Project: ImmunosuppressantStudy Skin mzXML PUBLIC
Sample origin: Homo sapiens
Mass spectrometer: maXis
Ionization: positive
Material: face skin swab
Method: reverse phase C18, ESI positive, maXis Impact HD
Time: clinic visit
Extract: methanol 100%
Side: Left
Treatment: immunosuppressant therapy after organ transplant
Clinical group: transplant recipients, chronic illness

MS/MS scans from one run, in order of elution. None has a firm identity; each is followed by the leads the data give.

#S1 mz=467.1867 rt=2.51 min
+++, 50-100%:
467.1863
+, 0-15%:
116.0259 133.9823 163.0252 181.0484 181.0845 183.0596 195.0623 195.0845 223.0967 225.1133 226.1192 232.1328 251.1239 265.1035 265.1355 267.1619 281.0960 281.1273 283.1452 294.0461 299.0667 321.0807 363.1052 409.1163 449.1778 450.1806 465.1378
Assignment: Tentative composition C21H32NaO10+. A better scan would help confirm this. Confidence 0.74.
Peak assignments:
181.0484 = C9H9O4+
181.0845 = C8H14NaO3+
195.0623 = C8H12NaO4+
223.0967 = C12H15O4+
225.1133 = C12H17O4+
251.1239 = C12H20NaO4+
265.1035 = C12H18NaO5+
449.1778 = C21H30NaO9+ loss of H2O
467.1863 = precursor

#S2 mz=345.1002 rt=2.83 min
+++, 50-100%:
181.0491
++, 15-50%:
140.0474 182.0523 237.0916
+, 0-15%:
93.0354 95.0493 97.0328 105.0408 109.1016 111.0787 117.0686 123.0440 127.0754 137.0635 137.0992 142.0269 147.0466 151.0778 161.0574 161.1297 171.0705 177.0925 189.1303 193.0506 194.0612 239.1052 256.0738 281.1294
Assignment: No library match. No confident formula. Low-mass fragments fit 109.1016 C8H13+.

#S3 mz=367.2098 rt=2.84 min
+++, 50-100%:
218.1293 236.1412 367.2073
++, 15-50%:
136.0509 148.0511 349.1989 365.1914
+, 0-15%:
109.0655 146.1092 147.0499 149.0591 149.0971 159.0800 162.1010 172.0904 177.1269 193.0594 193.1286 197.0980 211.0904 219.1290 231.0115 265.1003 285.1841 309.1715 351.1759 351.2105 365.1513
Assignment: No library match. No confident formula. Losses from the precursor: H2O to 349.1989. Low-mass fragments fit 149.0971 C10H13O+, 109.0655 C7H9O+.

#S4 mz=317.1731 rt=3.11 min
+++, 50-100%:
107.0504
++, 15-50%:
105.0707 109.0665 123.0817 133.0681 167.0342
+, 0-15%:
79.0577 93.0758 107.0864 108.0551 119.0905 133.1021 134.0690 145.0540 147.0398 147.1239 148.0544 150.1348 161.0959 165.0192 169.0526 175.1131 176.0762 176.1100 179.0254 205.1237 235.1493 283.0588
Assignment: Tentative composition C19H25O4+. A better scan would help confirm this.

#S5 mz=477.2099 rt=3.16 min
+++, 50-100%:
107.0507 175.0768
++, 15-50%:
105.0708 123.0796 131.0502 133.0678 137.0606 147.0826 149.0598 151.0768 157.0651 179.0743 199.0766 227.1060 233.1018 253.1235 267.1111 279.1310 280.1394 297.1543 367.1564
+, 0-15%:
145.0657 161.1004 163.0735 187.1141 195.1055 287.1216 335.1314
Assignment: Composition C25H33O9+; not identified further. A better scan would help confirm this.

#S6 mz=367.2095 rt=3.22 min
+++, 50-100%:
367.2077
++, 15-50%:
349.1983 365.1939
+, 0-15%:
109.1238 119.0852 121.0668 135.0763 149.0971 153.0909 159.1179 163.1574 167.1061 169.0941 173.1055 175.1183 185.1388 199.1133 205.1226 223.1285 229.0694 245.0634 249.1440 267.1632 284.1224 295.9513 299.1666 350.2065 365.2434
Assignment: Tentative composition C18H32NaO6+. A better scan would help confirm this.

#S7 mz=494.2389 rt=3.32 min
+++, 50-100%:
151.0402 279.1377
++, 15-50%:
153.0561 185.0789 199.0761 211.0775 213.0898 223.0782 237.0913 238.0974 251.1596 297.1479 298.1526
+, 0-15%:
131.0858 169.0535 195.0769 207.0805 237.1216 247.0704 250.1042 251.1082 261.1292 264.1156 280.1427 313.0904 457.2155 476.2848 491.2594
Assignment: Tentative composition C25H36NO9+. A better scan would help confirm this.

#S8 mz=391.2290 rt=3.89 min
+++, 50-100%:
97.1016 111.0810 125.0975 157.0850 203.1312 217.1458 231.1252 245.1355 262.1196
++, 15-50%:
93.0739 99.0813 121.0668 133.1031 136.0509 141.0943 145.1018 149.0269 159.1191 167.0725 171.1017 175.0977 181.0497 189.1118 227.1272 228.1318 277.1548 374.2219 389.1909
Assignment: [M+H]+ of C20H32F2O5; best candidate, uncertain: Lubiprostone, CCCCC(F)(F)C1(O)CCC2C(CC(=O)C2CCCCCCC(=O)O)O1. Confidence 0.56.
Peak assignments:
97.1016 = C7H13+
99.0813 = C6H11O+
111.0810 = C7H11O+
121.0668 = C5H10FO2+
133.1031 = C7H14FO+
136.0509 = C8H8O2+•
157.0850 = C8H13O3+
167.0725 = C6H12FO4+
171.1017 = C9H15O3+
175.0977 = C8H15O4+
189.1118 = C9H17O4+
227.1272 = C12H19O4+ loss of C8H14F2O
228.1318 = C13H18F2O+•
245.1355 = C13H19F2O2+ loss of C7H14O3
Possible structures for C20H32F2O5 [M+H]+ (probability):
Lubiprostone, CCCCC(F)(F)C1(O)CCC2C(CC(=O)C2CCCCCCC(=O)O)O1 (0.56)
something else (0.44)

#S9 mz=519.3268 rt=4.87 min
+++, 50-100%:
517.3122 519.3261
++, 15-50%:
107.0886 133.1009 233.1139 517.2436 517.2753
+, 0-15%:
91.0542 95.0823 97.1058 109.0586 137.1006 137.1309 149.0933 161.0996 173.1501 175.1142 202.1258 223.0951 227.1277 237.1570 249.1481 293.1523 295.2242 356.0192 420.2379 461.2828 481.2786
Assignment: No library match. No confident formula. Low-mass fragments fit 133.1009 C10H13+, 91.0542 C7H7+. Possible markers: 91.0542 (benzyl or tropylium).

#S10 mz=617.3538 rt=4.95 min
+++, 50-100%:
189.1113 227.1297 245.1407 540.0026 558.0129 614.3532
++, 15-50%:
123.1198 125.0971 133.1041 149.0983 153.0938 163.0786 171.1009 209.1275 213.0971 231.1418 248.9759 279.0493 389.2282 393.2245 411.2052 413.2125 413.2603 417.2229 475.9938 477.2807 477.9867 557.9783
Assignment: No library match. No confident formula. Low-mass fragments fit 125.0971 C8H13O+.

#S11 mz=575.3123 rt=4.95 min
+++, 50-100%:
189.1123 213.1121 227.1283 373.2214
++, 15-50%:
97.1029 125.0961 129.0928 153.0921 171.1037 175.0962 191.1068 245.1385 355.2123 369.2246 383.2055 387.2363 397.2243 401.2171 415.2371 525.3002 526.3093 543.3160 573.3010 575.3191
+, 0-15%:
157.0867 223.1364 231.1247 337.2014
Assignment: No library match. No confident formula. Low-mass fragments fit 157.0867 C8H13O3+, 153.0921 C9H13O2+.

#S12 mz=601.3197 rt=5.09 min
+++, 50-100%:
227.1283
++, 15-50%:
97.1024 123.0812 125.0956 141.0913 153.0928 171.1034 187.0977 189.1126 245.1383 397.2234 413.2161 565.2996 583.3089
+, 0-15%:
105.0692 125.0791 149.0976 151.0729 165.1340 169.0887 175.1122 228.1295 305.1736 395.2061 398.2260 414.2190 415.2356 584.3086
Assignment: C30H49O12+; most likely C30H48O12 as [M+H]+. No structure assigned. Confidence 0.89.
Peak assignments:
105.0692 = C8H9+
123.0812 = C8H11O+
125.0956 = C8H13O+
141.0913 = C8H13O2+
175.1122 = C12H15O+
187.0977 = C9H15O4+
189.1126 = C9H17O4+
227.1283 = C12H19O4+
245.1383 = C12H21O5+
305.1736 = C18H25O4+
395.2061 = C21H31O7+
397.2234 = C21H33O7+
413.2161 = C21H33O8+ loss of C9H16O4
565.2996 = C30H45O10+ loss of 2 H2O
583.3089 = C30H47O11+ loss of H2O

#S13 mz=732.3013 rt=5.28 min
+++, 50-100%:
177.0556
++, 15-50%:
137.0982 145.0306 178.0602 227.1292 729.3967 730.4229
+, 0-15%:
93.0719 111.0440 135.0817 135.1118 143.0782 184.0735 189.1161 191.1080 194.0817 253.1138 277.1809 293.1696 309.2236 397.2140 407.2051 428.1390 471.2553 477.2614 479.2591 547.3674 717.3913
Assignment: Tentative composition C40H46NO12+. Confidence 0.52.
Peak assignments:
111.0440 = C6H7O2+
177.0556 = C10H9O3+
184.0735 = C9H12O4+•
189.1161 = C12H15NO+•
191.1080 = C12H15O2+
194.0817 = C10H12NO3+
227.1292 = C12H19O4+
277.1809 = C17H25O3+
397.2140 = C28H29O2+
407.2051 = C22H31O7+
477.2614 = C30H37O5+
479.2591 = C33H35O3+
Possible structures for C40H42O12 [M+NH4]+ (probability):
COc1cc(C=CC(=O)OCC(Cc2ccc(O)c(OC)c2)C(COC(=O)C=Cc2ccc(O)c(OC)c2)Cc2ccc(O)c(OC)c2)ccc1O (0.08)
COc1cc(C=CC(=O)Oc2ccc(CC(CO)C(CO)Cc3ccc(OC(=O)C=Cc4ccc(O)c(OC)c4)c(OC)c3)cc2OC)ccc1O (0.04)
carolignan Y, COc1cc(C=CC(=O)OCCCc2ccc(OC(COC(=O)C=Cc3ccc(O)cc3)C(OC)c3ccc(O)c(OC)c3)c(OC)c2)ccc1O (0.03)
something else (0.85)

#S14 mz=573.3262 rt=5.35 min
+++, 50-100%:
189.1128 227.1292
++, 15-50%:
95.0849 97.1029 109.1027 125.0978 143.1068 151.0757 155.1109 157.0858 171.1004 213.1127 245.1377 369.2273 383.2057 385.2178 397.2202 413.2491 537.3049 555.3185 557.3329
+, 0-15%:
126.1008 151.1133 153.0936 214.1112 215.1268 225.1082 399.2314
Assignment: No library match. No confident formula. Losses from the precursor: H2O to 555.3185, 2 H2O to 537.3049. Low-mass fragments fit 95.0849 C7H11+.

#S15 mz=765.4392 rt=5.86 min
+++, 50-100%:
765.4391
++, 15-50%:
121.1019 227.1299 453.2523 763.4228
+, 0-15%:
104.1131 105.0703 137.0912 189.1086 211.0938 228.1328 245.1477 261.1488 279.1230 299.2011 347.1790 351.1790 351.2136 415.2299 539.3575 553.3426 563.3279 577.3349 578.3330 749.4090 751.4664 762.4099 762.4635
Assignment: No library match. No confident formula. Low-mass fragments fit 121.1019 C9H13+, 105.0703 C8H9+.

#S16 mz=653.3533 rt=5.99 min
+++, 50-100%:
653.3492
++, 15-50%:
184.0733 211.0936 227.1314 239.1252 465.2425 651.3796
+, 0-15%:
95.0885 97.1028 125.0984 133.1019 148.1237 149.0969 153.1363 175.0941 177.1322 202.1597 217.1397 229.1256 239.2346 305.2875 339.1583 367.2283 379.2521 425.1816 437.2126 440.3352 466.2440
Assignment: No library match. No confident formula. Low-mass fragments fit 149.0969 C10H13O+, 133.1019 C10H13+.

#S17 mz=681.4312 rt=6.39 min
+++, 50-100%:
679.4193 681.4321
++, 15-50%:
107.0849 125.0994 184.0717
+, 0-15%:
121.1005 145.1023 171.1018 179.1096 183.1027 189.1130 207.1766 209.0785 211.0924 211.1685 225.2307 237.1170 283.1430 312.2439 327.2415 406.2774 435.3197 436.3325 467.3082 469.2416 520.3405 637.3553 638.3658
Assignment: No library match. No confident formula. Low-mass fragments fit 121.1005 C9H13+, 107.0849 C8H11+.

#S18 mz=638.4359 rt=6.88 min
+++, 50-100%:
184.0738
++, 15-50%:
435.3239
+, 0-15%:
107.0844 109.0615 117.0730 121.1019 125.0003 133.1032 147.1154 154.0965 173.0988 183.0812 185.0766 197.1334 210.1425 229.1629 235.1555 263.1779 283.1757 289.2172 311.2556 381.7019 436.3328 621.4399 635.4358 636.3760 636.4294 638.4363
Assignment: Tentative composition C32H65NO9P+. A better scan would help confirm this. Confidence 0.90.
Peak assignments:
121.1019 = C9H13+
125.0003 = C2H6O4P+
183.0812 = C13H11O+
184.0738 = C5H15NO4P+
197.1334 = C15H17+
235.1555 = C11H23O5+
289.2172 = C19H29O2+
435.3239 = C23H48O5P+
638.4363 = precursor

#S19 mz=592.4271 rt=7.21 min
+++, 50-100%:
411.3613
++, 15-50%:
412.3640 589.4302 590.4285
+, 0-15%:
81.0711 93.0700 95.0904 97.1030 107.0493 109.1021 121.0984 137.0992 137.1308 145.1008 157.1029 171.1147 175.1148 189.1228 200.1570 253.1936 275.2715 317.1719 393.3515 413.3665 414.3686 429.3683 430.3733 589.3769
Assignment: Tentative composition C35H59O7+. What was isolated is the M+1 isotope of that ion. Confidence 0.74.
